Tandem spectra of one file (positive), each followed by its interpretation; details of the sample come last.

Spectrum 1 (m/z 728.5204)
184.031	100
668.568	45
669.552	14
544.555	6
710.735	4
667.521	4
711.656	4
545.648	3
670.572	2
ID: A weak lead: PC 32:3, C40H74NO8P, [M+H]+. RT 50.9 min.

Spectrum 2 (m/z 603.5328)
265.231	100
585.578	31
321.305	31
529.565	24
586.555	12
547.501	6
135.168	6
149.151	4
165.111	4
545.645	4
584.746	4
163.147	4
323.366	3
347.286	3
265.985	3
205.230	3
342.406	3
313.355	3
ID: Best ion formula, uncertain: C39H71O4+. RT 51.2 min.

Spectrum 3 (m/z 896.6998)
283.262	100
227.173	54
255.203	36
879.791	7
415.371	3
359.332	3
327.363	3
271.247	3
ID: [M+NH4]+ of C48H94O13; probably CCCCCCCCCCCCCCCC(=O)OCCOCCOCCOCCOCCOCCOCCOCCOCCOCCOC(=O)CCCCCCCCCCC or a near isomer. This scan alone may not settle the call. RT 51.2 min.
Candidates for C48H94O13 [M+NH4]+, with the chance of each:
- 74% CCCCCCCCCCCCCCCC(=O)OCCOCCOCCOCCOCCOCCOCCOCCOCCOCCOC(=O)CCCCCCCCCCC
- 26% something else
Peak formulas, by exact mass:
- 283.262 C18H35O2+

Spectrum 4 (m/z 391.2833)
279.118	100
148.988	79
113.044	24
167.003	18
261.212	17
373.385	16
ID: Best ion formula, uncertain: C24H39O4+. This scan alone may not settle the call. Much of the strong signal is not assigned to this ion. RT 51.3 min.

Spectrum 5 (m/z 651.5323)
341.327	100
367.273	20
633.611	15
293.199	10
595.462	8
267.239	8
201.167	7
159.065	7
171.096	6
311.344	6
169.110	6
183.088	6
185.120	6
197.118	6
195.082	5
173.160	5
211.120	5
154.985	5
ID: Ion formula C43H71O4+; adduct and structure open. This scan alone may not settle the call. Much of the strong signal is not assigned to this ion. RT 51.4 min.

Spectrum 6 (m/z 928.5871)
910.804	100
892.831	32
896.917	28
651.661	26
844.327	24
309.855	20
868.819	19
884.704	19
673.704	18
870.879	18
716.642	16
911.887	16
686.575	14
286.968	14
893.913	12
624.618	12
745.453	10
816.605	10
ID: Best ion formula, uncertain: C49H87NO13P+. This scan alone may not settle the call. Much of the strong signal is not assigned to this ion. RT 51.4 min.

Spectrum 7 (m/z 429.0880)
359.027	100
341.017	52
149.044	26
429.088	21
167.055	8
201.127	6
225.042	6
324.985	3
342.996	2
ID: Reads as siloxane background ion. RT 51.4 min.

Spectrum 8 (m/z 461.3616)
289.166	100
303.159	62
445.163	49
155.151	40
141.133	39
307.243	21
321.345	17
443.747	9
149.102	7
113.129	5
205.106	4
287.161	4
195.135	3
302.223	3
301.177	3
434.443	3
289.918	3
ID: Ion formula C29H49O4+; adduct and structure open. This scan alone may not settle the call. Much of the strong signal is not assigned to this ion. RT 51.6 min.

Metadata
Species: Homo sapiens
Instrument: LTQ Orbitrap Velos
Study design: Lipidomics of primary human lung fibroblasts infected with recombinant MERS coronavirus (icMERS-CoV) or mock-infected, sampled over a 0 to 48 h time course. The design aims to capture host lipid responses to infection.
This injection: treatment: mock infection (control); material: primary lung fibroblasts; method: lipidomics LC-MS/MS, HSST3 column, positive mode; time: 0 h
Data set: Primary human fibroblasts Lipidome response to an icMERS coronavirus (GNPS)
